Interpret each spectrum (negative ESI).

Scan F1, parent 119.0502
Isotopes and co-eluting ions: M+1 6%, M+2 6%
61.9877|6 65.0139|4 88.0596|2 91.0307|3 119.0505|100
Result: Tentative composition C8H7O-. Retention time: 601 s. Collision energy 40.

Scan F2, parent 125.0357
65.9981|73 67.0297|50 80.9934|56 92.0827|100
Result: C5H5N2O2-; most likely C5H6N2O2 as [M-H]-. No structure assigned. Some main peaks are unassigned, so the spectrum may be mixed. Retention time: 598 s. Collision energy 40.

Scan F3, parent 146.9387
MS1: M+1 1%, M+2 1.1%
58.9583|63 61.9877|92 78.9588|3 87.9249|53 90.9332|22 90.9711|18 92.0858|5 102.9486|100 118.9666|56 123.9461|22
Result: Likely inorganic or metal-containing ion. Confidence 0.80. Retention time: 612 s. Collision energy 40.

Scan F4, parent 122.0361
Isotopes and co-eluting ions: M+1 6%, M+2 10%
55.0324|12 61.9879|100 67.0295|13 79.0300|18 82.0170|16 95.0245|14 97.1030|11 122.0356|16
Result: Tentative composition C5H4N3O-. Possibly formed in the source. Retention time: 607 s. Collision energy 40.

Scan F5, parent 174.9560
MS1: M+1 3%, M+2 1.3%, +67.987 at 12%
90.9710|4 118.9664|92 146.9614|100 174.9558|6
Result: Reads as calcium adduct ion (CaC3H3O6-). Confidence 0.89. Retention time: 609 s. Collision energy 40.

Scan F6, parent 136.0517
65.0139|14 [C3HN2- (loss of C3H5NO)] 67.0295|73 [C3H3N2- (loss of C3H3NO)] 80.9650|38 82.0295|14 [C4H4NO- (loss of C2H2N2)] 92.9197|65 93.0344|65 96.0329|8 106.0410|13 [C5H4N3- (loss of CH2O)] 108.8995|9 109.0408|100 [C5H5N2O- (loss of HCN)]
Result: C6H6N3O-; most likely C6H7N3O as [M-H]-. No structure assigned. Confidence 0.76. The spectrum may be mixed. Retention time: 611 s. Collision energy 40.

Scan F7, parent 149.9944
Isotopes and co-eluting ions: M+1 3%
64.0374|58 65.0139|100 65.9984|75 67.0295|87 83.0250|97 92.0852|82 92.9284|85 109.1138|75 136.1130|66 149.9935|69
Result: Likely inorganic or metal-containing ion. This scan alone may not settle the call. Confidence 0.78. Retention time: 616 s. Collision energy 40.

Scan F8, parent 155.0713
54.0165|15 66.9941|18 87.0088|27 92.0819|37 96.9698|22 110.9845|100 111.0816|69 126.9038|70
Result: Neutral losses: CO2 to 111.0816. No formula scored well. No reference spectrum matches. The spectrum may be mixed. Retention time: 617 s. Collision energy 40.

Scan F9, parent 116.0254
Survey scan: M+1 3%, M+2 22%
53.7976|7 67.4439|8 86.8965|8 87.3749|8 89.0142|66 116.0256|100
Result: C6H2N3-; most likely C6H3N3 as [M-H]-. No structure assigned. This scan alone may not settle the call. Confidence 0.92. Retention time: 611 s. Collision energy 40.
Candidates for C6H3N3 [M-H]-, with the chance of each: prop-1-ene-1,1,3-tricarbonitrile, N#CCC=C(C#N)C#N, p=0.10; 1H-pyrrole-3,4-dicarbonitrile, N#Cc1c[nH]cc1C#N, p=0.04; 1H-pyrrole-2,3-dicarbonitrile, N#Cc1cc[nH]c1C#N, p=0.03; not listed, p=0.83

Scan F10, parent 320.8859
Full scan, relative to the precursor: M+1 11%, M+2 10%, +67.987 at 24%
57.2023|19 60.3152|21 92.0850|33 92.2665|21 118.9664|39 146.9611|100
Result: Likely inorganic or metal-containing ion. This scan alone may not settle the call. Confidence 0.78. Retention time: 612 s. Collision energy 40.

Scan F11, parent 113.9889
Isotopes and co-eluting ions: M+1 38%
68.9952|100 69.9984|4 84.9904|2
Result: [M-H]- of C2HF3O2, probably Trifluoroacetic acid, O=C(O)C(F)(F)F. Class: Carboxylic acids and derivatives. The selected precursor is its M+1 isotope peak. Confidence 0.77. Retention time: 605 s. Collision energy 40.

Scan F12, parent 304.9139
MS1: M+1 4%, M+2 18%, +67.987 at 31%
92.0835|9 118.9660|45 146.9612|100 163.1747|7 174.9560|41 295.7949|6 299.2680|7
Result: Likely inorganic or metal-containing ion. Confidence 0.80. Retention time: 616 s. Collision energy 40.

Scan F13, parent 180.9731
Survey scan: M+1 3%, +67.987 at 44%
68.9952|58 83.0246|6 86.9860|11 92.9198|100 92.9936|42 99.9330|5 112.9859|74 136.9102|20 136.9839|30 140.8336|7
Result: Likely inorganic or metal-containing ion. Confidence 0.80. Retention time: 610 s. Collision energy 40.

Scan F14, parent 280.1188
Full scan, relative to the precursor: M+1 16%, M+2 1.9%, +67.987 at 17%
73.1080|1 107.0499|24 [C7H7O- (loss of C7H11NO4)] 119.0503|100 [C8H7O- (loss of C6H11NO4)] 163.0402|35 [C9H7O3- (loss of C5H11NO2)] 206.0458|52 [C10H8NO4- (loss of C4H10O)] 219.8961|1
Result: Likely CC(C)(C)OC(=O)NC(Cc1ccc(O)cc1)C(=O)O or a close isomer (C14H19NO5, [M-H]-). Class: Carboxylic acids and derivatives. Confidence 0.86. Retention time: 603 s. Collision energy 40.
Candidates for C14H19NO5 [M-H]-, with the chance of each: CC(C)(C)OC(=O)NC(Cc1ccc(O)cc1)C(=O)O, p=0.38; CC(C)(C)OC(=O)NC(Cc1cccc(O)c1)C(=O)O, p=0.04; not listed, p=0.58

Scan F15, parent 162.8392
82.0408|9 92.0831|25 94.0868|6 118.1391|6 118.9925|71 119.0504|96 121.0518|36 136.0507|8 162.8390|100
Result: No formula scored well. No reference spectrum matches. The spectrum may be mixed. Retention time: 603 s. Collision energy 40.

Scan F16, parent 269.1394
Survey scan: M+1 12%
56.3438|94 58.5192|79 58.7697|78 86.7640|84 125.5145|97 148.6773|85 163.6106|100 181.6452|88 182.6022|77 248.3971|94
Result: Composition C14H21O5-; not identified further. This scan alone may not settle the call. Some main peaks are unassigned, so the spectrum may be mixed. Retention time: 604 s. Collision energy 40.

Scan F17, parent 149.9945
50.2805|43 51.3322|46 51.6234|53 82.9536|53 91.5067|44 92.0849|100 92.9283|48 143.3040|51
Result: Likely inorganic or metal-containing ion. Confidence 0.80. Retention time: 604 s. Collision energy 40.

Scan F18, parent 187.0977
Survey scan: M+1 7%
71.0683|23 125.0974|92 [C8H13O- (loss of CH2O3)] 143.1079|100 [C8H15O2- (loss of CO2)] 165.6162|23
Result: C9H15O4-; most likely C9H16O4 as [M-H]-. No structure assigned. Confidence 0.89. Retention time: 615 s. Collision energy 40.

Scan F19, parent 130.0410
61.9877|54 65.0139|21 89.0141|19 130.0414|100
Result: Tentative composition C7H4N3-. Retention time: 600 s. Collision energy 40.

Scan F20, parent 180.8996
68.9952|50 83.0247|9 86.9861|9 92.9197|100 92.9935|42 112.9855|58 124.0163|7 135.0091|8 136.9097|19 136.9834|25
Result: Likely inorganic or metal-containing ion. Confidence 0.80. The spectrum may be mixed. Retention time: 611 s. Collision energy 40.

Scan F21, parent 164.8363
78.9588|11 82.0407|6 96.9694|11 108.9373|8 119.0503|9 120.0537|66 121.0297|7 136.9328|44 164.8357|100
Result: Likely inorganic or metal-containing ion. This scan alone may not settle the call. Confidence 0.78. The spectrum may be mixed. Retention time: 600 s. Collision energy 40.

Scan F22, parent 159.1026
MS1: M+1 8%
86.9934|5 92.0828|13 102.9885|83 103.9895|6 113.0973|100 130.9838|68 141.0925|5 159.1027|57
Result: Tentative composition C8H15O3-. Retention time: 616 s. Collision energy 40.

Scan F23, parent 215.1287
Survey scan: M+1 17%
79.9571|16 92.0840|19 135.0455|18 [C8H7O2- (loss of C3H12O2)] 135.0821|100 [C9H11O- (loss of C2H8O3)] 153.1283|43 [C10H17O- (loss of CH2O3)] 181.9981|10 215.1285|52 [C11H19O4- precursor]
Result: C11H19O4-; most likely C11H20O4 as [M-H]-. No structure assigned. Confidence 0.74. Retention time: 614 s. Collision energy 40.
Candidates for C11H20O4 [M-H]-, with the chance of each: Undecanedioic acid, O=C(O)CCCCCCCCCC(=O)O, p=0.17; not listed, p=0.83

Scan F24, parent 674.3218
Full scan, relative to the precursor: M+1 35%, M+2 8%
64.0923|13 156.1106|16 348.7614|18 355.9999|16 395.2574|16 498.2902|100 [C26H44NO6S- (loss of C6H8O6)] 536.5248|16 560.1050|16 626.1968|14 674.3212|20 [C32H52NO12S- precursor]
Result: C32H52NO12S-; most likely C32H53NO12S as [M-H]-. No structure assigned. This scan alone may not settle the call. Confidence 0.74. Retention time: 598 s. Collision energy 40.
Candidates for C32H53NO12S [M-H]-, with the chance of each: CC(CCC(=O)NCCS(=O)(=O)O)C1CCC2C3CCC4CC(OC5OC(C(=O)O)C(O)C(O)C5O)CCC4(C)C3CC(O)C12C, p=0.29; CC(CCC(=O)NCCS(=O)(=O)O)C1CCC2C3C(O)CC4CC(OC5OC(C(=O)O)C(O)C(O)C5O)CCC4(C)C3CCC12C (in silico), p=0.03; not listed, p=0.68

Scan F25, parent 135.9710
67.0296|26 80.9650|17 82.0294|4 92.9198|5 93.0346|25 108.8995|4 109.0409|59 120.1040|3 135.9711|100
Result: Tentative composition C2H2NO4S-. This scan alone may not settle the call. Retention time: 602 s. Collision energy 40.

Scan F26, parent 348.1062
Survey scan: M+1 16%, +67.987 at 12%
99.0817|9 [C6H11O-] 107.0505|12 [C7H7O-] 119.0504|100 [C8H7O-] 127.1129|8 [C8H15O-] 163.0406|35 [C9H7O3- (loss of C6H12NNaO4)] 171.1029|9 [C9H15O3- (loss of C6H4NNaO4)] 201.1135|24 [C10H17O4- (loss of C5H2NNaO3)] 206.0458|44 [C10H8NO4- (loss of C5H11NaO3)] 216.1312|8 329.2318|8
Result: Likely CC(C)(C)OC(=O)NC(Cc1ccc(O)cc1)C(=O)O or a close isomer (C14H19NO5, [M-H+HCOONa]-). Class: Carboxylic acids and derivatives. This ion alone may not settle the call. Confidence 0.80. Retention time: 603 s. Collision energy 40.

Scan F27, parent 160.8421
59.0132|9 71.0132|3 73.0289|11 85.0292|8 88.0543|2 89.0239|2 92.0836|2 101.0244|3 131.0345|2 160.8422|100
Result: No formula scored well. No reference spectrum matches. Retention time: 600 s. Collision energy 40.

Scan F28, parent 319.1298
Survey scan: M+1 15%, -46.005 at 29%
57.6286|14 71.9781|14 73.2582|15 120.9931|13 122.8098|15 146.5486|14 157.0776|100 [C10H9N2- (loss of C6H10O5)]
Result: Tentative composition C16H19N2O5-. Confidence 0.81. Retention time: 605 s. Collision energy 40.

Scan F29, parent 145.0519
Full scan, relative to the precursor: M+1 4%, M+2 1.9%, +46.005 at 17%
80.9954|12 83.0498|12 91.0296|10 [C5H3N2- (loss of C2H2N2)] 100.9044|11 100.9476|10 101.9516|12 113.1315|11 118.0410|100 [C6H4N3- (loss of HCN)] 145.0517|16 [C7H5N4- precursor]
Result: C7H5N4-; most likely C7H6N4 as [M-H]-. No structure assigned. Confidence 0.78. Retention time: 612 s. Collision energy 40.

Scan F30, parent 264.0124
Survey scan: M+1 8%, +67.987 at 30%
135.0091|19 139.8838|15 181.0015|100 196.0252|27 [C8H6NO5- (loss of CHNaO2)] 249.2477|18
Result: [M-H+HCOONa]- of C8H7NO5; best candidate, uncertain: 5-Nitrovanillin, COc1cc(C=O)cc([N+](=O)[O-])c1O. This ion alone may not settle the call. Confidence 0.69. Retention time: 613 s. Collision energy 40.

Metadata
Species: Canis lupus familiaris
MS platform: Thermo Q Exactive Orbitrap
Preparation in this study: Serum (100 µL) precipitated with 8:1:1 acetonitrile:methanol:acetone, dried, reconstituted in 0.1% formic acid; reversed-phase C18-PFP UHPLC, Q Exactive Orbitrap, positive and negative ESI separate injections.
Sample: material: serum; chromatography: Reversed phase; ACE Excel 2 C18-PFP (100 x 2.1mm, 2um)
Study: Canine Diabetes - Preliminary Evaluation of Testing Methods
